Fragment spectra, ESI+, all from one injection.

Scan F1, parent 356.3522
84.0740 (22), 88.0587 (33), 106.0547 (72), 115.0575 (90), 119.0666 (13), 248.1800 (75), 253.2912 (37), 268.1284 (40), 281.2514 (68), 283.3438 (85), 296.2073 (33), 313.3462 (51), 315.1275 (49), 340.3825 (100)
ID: Tentative composition C22H46NO2+. Much of the strong signal is not assigned to this ion. Observed at 21.4 min.

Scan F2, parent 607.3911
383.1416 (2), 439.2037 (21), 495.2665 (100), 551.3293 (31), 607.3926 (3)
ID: Likely formula C38H55O4P ([M+H]+, ion C38H56O4P+). Likely class: Organic phosphoric acids and derivatives. Observed at 21.4 min.
Structure candidates for C38H55O4P [M+H]+, most likely first: 0.16 CC(C)(C)c1ccc(OP(=O)(Oc2ccc(C(C)(C)C)cc2C(C)(C)C)Oc2ccc(C(C)(C)C)cc2C(C)(C)C)cc1 (in silico); 0.04 (2-tert-butylphenyl) bis(2,4-ditert-butylphenyl) phosphate, CC(C)(C)c1ccc(OP(=O)(Oc2ccccc2C(C)(C)C)Oc2ccc(C(C)(C)C)cc2C(C)(C)C)c(C(C)(C)C)c1; 0.80 not listed
Peak assignments: 439.2037 = C26H32O4P+ (C12H24 lost); 495.2665 = C30H40O4P+ (C8H16 lost); 551.3293 = C34H48O4P+ (C4H8 lost); 607.3926 = precursor

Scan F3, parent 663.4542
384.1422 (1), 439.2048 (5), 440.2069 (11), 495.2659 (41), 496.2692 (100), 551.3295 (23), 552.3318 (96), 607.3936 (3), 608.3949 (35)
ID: Likely Tris(2,4-di-tert-butylphenyl)phosphate, CC(C)(C)c1ccc(OP(=O)(Oc2ccc(C(C)(C)C)cc2C(C)(C)C)Oc2ccc(C(C)(C)C)cc2C(C)(C)C)c(C(C)(C)C)c1 (C42H63O4P, [M+H]+). Observed at 21.4 min.

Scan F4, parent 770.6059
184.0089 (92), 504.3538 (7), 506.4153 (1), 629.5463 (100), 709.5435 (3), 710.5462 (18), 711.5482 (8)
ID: Tentative composition C44H85NO7P+. Observed at 21.5 min.

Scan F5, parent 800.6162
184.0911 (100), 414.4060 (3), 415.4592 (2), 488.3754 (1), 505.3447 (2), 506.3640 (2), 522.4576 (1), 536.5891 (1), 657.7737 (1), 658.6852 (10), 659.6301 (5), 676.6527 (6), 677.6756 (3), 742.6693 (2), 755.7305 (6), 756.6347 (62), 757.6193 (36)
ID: Tentative composition C45H87NO8P+. A better scan would help confirm this. Much of the strong signal is not assigned to this ion. Observed at 21.7 min.

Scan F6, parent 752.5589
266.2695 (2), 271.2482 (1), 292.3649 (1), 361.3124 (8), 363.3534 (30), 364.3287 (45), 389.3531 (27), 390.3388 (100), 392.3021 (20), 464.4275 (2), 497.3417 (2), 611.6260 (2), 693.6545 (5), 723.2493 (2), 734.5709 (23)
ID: Tentative composition C43H79NO7P+. Observed at 21.7 min.

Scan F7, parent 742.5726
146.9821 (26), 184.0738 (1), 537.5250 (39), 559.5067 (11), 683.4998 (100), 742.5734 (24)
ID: Likely formula C40H82NO7P ([M+Na]+, ion C40H82NNaO7P+). Likely class: Glycerophospholipids. Observed at 21.7 min.
Peak assignments: 146.9821 = C2H5NaO4P+; 537.5250 = C35H69O3+; 559.5067 = C35H68NaO3+ (C5H14NO4P lost); 683.4998 = C37H73NaO7P+ (C3H9N lost); 742.5734 = precursor

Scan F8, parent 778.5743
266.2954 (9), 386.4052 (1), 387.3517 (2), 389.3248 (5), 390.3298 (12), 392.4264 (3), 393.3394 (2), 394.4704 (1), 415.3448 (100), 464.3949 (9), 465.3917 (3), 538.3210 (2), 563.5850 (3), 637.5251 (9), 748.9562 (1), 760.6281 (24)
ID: Tentatively the lipid PE 40:4 (C45H82NO8P, [M+H-H2O]+). Observed at 21.8 min.
Peak assignments: 415.3448 = C27H45NO2+•

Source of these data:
Source: Homo sapiens
Instrument: LTQ Orbitrap Velos
Time: 48 h
Material: cells
Treatment: viral protein orf10 plasmid
Strain: HEK293T
Dataset: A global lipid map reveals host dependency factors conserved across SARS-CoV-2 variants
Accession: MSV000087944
